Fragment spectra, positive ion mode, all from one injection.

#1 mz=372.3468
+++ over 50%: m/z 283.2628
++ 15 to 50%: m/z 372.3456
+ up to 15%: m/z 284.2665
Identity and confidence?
Likely 2-hexadecanoyloxyethyl-(2-hydroxyethyl)-dimethylazanium, CCCCCCCCCCCCCCCC(=O)OCC[N+](C)(C)CCO or a close isomer (C22H46NO3, [M]+). RT = 6.9 min.
Ranked candidates for C22H46NO3 [M]+: 2-hexadecanoyloxyethyl-(2-hydroxyethyl)-dimethylazanium, CCCCCCCCCCCCCCCC(=O)OCC[N+](C)(C)CCO (0.79) | none of these (0.21)

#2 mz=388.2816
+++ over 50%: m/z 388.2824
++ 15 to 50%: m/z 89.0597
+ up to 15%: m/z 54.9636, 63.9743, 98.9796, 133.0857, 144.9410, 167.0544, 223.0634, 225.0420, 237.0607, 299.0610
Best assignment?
Reads as siloxane background ion. RT = 7.0 min

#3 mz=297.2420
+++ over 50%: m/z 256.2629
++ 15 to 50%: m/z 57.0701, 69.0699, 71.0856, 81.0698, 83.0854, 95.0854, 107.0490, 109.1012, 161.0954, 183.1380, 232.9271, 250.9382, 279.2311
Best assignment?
Composition C18H33O3+; not identified further. RT = 7.0 min

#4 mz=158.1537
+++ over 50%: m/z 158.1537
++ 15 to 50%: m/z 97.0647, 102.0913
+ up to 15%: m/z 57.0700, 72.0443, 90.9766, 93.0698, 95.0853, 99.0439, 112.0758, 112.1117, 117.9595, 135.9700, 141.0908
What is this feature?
Likely formula C9H19NO ([M+H]+, ion C9H20NO+). RT = 7.2 min

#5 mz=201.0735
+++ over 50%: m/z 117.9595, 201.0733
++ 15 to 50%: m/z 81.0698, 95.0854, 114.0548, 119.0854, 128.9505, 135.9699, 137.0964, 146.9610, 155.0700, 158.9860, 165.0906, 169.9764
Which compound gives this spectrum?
By mass alone: 155.0700 C8H11O3+. RT = 7.2 min

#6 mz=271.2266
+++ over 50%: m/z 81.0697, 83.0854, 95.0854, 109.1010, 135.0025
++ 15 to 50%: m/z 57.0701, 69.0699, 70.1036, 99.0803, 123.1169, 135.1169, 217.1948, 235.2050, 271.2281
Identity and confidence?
Likely formula C16H30O3 ([M+H]+, ion C16H31O3+). RT = 6.9 min

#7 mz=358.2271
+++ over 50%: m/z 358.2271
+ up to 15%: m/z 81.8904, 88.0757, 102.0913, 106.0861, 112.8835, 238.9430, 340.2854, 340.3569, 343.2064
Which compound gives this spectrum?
Composition C24H28N3+; not identified further. A better scan would help confirm this. RT = 7.1 min

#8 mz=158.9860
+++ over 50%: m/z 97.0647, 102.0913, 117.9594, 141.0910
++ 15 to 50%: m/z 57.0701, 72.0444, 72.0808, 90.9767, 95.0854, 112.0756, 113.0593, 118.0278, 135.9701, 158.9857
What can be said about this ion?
Not annotated. RT = 7.3 min

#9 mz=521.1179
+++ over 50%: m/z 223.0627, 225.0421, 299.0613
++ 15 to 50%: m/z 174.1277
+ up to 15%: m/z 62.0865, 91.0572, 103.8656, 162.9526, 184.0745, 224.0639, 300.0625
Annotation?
Reads as siloxane background ion. RT = 7.4 min

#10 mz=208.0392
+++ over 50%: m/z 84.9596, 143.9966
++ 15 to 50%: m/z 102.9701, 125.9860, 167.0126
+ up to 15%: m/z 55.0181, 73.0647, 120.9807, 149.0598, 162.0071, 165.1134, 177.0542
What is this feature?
Likely calcium adduct ion: CaC7H10N3O2+. RT = 6.9 min

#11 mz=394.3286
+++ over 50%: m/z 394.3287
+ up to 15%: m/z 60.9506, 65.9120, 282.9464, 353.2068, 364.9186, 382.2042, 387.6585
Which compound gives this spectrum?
Composition C22H45NNaO3+; not identified further. Another ion of the same compound would help confirm this. RT = 6.8 min

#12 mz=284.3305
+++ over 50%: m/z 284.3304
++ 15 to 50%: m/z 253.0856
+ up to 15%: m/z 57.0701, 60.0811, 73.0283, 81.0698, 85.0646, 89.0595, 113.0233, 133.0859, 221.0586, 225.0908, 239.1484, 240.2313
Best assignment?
Tentative composition C19H42N+. A better scan would help confirm this. RT = 7.2 min

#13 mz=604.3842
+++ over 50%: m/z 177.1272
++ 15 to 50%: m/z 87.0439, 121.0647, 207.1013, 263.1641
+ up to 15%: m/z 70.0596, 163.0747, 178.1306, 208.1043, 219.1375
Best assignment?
[M+NH4]+ of C34H50O8, probably Cc1cc(CCC(=O)OCCOCCOCCOC(=O)CCc2cc(C)c(O)c(C(C)(C)C)c2)cc(C(C)(C)C)c1O. Likely class: Benzene and substituted derivatives. RT = 7.4 min.
Ranked candidates for C34H50O8 [M+NH4]+: Cc1cc(CCC(=O)OCCOCCOCCOC(=O)CCc2cc(C)c(O)c(C(C)(C)C)c2)cc(C(C)(C)C)c1O (0.85) | none of these (0.15)

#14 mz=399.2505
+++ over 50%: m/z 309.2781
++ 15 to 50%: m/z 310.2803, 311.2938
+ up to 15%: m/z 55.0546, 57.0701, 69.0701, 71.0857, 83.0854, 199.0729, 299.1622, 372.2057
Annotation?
Composition C18H40O7P+; not identified further. Much of the strong signal is not assigned to this ion. RT = 7.1 min

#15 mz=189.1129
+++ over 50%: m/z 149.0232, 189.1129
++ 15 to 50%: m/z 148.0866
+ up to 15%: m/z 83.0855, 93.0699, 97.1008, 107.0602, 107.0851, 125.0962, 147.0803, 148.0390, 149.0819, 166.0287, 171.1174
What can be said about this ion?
Tentative composition C10H13N4+. The call may need more than this one scan. RT = 7.2 min

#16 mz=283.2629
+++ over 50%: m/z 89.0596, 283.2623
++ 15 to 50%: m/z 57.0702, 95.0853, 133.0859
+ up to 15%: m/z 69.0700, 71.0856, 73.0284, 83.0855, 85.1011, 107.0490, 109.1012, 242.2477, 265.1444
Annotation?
Likely formula C18H34O2 ([M+H]+, ion C18H35O2+). RT = 7.0 min

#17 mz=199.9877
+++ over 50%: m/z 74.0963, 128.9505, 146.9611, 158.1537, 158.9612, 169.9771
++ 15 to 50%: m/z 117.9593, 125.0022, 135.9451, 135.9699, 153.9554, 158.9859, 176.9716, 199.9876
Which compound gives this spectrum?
Likely iron adduct ion: FeC5H8N2O3+. RT = 7.0 min

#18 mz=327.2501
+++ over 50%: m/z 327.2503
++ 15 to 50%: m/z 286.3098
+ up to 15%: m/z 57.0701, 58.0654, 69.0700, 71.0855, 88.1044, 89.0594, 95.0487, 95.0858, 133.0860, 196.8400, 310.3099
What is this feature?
Tentative composition C17H36NaO4+. RT = 6.9 min

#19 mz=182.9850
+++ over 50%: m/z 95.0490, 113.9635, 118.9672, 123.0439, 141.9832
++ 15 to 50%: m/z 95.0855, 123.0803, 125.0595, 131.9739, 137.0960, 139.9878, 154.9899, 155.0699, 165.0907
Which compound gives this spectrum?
Reads as inorganic or metal-containing ion. A better scan would help confirm this. RT = 7.1 min

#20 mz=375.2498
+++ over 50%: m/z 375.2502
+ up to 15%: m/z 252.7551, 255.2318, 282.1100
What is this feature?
Tentative composition C21H36NaO4+. Another ion of the same compound would help confirm this. RT = 7.1 min

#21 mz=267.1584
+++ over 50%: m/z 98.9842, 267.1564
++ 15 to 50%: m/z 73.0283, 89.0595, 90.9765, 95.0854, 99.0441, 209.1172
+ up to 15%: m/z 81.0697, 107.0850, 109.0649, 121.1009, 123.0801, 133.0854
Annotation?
Mass differences fit C6H10O4 to 121.1009. By mass alone: 123.0801 C8H11O+, 99.0441 C5H7O2+, 95.0854 C7H11+, 89.0595 C4H9O2+, 73.0283 C3H5O2+. Commonly read as 89.0595 (polyethylene glycol unit), though other structures fit. RT = 6.9 min

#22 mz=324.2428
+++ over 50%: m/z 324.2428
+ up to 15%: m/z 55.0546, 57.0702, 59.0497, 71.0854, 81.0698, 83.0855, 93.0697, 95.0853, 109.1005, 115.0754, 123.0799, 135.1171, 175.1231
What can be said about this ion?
Tentative composition C21H30N3+. RT = 7.0 min

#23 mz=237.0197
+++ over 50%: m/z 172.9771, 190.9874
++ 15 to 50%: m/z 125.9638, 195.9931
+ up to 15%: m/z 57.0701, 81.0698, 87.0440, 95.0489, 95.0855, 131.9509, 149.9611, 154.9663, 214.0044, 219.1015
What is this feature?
Reads as inorganic or metal-containing ion. RT = 7.2 min

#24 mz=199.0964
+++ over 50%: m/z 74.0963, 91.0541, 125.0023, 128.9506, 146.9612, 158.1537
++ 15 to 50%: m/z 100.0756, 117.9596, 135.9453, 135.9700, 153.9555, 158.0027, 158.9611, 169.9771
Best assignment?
Tentative composition C10H15O4+. The call may need more than this one scan. Much of the strong signal is not assigned to this ion. RT = 7.0 min

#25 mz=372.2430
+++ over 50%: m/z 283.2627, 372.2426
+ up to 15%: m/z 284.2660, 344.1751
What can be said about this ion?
Tentative composition C25H30N3+. RT = 6.9 min

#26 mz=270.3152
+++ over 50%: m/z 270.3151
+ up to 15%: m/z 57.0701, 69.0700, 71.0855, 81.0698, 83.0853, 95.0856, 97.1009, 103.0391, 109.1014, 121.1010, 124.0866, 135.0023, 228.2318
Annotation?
Composition C18H40N+; not identified further. RT = 7.0 min

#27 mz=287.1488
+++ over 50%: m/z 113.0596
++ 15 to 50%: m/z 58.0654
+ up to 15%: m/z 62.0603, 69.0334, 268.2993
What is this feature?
Tentatively C=C(C)C(=O)OCCOCCOCCOC(=O)C(=C)C or a related isomer (C14H22O6, [M+H]+). RT = 6.9 min.
Ranked candidates for C14H22O6 [M+H]+: C=C(C)C(=O)OCCOCCOCCOC(=O)C(=C)C (0.39) | none of these (0.61)

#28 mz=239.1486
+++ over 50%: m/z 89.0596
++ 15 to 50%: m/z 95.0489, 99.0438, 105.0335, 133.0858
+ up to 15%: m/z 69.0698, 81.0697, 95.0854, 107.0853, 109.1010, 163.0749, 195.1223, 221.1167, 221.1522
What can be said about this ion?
Tentatively pentaethylene glycol, OCCOCCOCCOCCOCCO or a related isomer (C10H22O6, [M+H]+). Likely class: Organooxygen compounds. RT = 7.0 min.
Ranked candidates for C10H22O6 [M+H]+: pentaethylene glycol, OCCOCCOCCOCCOCCO (0.30) | none of these (0.70)

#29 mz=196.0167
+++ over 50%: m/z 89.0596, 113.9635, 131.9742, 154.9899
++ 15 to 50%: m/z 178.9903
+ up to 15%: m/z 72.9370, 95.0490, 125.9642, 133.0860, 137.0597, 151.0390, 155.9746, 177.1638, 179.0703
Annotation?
Likely iron adduct ion: FeC6H10N3O+. RT = 6.9 min

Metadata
Acquired on: Q Exactive
Method: C18 positive ESI Q Exactive Plus
Run type: blank
Title: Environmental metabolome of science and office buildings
Tags: built environment
